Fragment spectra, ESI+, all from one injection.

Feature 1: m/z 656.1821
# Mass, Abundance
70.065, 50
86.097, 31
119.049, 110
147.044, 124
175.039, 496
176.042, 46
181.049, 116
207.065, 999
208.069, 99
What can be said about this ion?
C28H34NO17+; most likely C28H30O17 as [M+NH4]+. No structure assigned. Elutes at 3.0 min.
Peaks:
119.049 C8H7O+
147.044 C9H7O2+
175.039 C10H7O3+
181.049 C9H9O4+
207.065 C11H11O4+

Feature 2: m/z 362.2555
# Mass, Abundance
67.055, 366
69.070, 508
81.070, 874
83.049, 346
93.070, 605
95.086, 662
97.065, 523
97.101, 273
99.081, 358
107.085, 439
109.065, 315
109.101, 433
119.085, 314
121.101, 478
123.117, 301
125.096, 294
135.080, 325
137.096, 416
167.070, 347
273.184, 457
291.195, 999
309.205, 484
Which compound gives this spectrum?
Tentatively delta14-9-PhytoF, CCC(O)C=CC(O)C1CC(O)C(CCCCCCCC(=O)O)O1 or a related isomer (C18H32O6, [M+NH4]+). Elutes at 3.0 min.
Peaks:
67.055 C5H7+
69.070 C5H9+
81.070 C6H9+
83.049 C5H7O+
93.070 C7H9+
95.086 C7H11+
97.065 C6H9O+
97.101 C7H13+
99.081 C6H11O+
107.085 C8H11+
109.065 C7H9O+
109.101 C8H13+
119.085 C9H11+
121.101 C9H13+
123.117 C9H15+
125.096 C8H13O+
135.080 C9H11O+
137.096 C9H13O+
167.070 C9H11O3+
273.184 C18H25O2+
291.195 C18H27O3+
309.205 C18H29O4+
Candidates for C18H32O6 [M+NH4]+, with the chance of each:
13% delta14-10-PhytoF, CCC(O)C=CC1OC(C(O)CCCCCCCC(=O)O)CC1O
9% delta14-9-PhytoF, CCC(O)C=CC(O)C1CC(O)C(CCCCCCCC(=O)O)O1
4% delta10-13-PhytoF, CCC1OC(C(O)C=CC(O)CCCCCCCC(=O)O)CC1O
4% FA 18:2+4O, CCC(O)C1CC(O)C(C=CC(O)CCCCCCCC(=O)O)O1
70% other

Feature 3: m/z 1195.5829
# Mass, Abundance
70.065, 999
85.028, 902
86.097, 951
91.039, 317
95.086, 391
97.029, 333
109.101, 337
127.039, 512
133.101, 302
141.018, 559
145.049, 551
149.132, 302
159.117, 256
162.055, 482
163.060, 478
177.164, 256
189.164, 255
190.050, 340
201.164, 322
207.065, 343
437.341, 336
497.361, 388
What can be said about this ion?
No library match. No formula scored well. Fragments with one fitting formula: 159.117 C12H15+, 149.132 C11H17+, 133.101 C10H13+, 127.039 C6H7O3+, 109.101 C8H13+, 95.086 C7H11+, 91.039 C3H7O3+, 86.097 C5H12N+, 85.028 C4H5O2+, 70.065 C4H8N+. Commonly read as 86.097 (leucine or isoleucine immonium), 70.065 (proline immonium), though other structures fit. Elutes at 3.1 min.

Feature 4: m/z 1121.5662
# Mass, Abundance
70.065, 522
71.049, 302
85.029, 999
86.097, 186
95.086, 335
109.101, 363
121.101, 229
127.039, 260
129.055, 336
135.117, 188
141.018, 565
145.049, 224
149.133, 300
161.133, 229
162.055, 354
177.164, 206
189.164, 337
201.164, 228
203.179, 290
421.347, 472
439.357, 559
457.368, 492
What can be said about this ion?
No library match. No formula scored well. Fragments with one fitting formula: 161.133 C12H17+, 149.133 C11H17+, 135.117 C10H15+, 121.101 C9H13+, 109.101 C8H13+, 95.086 C7H11+, 86.097 C5H12N+, 85.029 C4H5O2+, 71.049 C4H7O+, 70.065 C4H8N+. Commonly read as 86.097 (leucine or isoleucine immonium), 70.065 (proline immonium), though other structures fit. Elutes at 3.1 min.

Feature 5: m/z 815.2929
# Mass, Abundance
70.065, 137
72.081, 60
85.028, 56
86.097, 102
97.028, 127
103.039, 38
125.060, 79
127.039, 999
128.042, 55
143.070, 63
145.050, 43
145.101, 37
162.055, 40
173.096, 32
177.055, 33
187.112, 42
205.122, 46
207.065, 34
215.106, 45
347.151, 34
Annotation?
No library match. No formula scored well. Fragments with one fitting formula: 86.097 C5H12N+, 85.028 C4H5O2+, 72.081 C4H10N+, 70.065 C4H8N+. Elutes at 3.1 min.

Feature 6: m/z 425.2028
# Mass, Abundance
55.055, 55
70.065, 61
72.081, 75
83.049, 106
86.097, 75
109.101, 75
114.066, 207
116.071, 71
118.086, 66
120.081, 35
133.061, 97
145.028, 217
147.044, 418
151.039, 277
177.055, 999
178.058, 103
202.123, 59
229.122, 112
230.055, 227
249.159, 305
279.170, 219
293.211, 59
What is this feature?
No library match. No formula scored well. Fragments with one fitting formula: 118.086 C5H12NO2+, 116.071 C5H10NO2+, 109.101 C8H13+, 86.097 C5H12N+, 72.081 C4H10N+, 70.065 C4H8N+, 55.055 C4H7+. Elutes at 3.3 min.

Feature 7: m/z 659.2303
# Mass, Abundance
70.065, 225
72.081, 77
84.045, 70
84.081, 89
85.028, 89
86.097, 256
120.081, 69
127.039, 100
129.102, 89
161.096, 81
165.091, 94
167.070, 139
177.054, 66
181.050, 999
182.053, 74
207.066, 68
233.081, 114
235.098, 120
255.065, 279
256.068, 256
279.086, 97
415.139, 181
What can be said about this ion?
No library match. No formula scored well. Fragments with one fitting formula: 120.081 C8H10N+, 86.097 C5H12N+, 85.028 C4H5O2+, 84.081 C5H10N+, 84.045 C4H6NO+, 72.081 C4H10N+, 70.065 C4H8N+. Commonly read as 86.097 (leucine or isoleucine immonium), 70.065 (proline immonium), though other structures fit. Elutes at 3.4 min.

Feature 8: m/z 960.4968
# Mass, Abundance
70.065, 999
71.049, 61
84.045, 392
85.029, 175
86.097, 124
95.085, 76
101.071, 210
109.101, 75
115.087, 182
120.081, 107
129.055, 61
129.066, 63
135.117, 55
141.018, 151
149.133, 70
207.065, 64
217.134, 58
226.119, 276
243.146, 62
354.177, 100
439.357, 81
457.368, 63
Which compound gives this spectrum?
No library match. No formula scored well. Fragments with one fitting formula: 149.133 C11H17+, 135.117 C10H15+, 120.081 C8H10N+, 115.087 C5H11N2O+, 109.101 C8H13+, 101.071 C4H9N2O+, 95.085 C7H11+, 86.097 C5H12N+, 85.029 C4H5O2+, 84.045 C4H6NO+, 71.049 C4H7O+, 70.065 C4H8N+. Commonly read as 84.045 (glutamate or glutamine fragment), 70.065 (proline immonium), though other structures fit. Elutes at 3.4 min.

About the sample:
Source: Mus musculus
Instrument: Q Exactive
Preparation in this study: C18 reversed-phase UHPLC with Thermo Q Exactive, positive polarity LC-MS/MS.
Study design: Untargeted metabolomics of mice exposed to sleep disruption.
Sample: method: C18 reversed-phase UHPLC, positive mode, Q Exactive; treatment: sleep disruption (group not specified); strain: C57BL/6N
Data set: ONR MouseStudy
Tags: Sleep disruption
Repository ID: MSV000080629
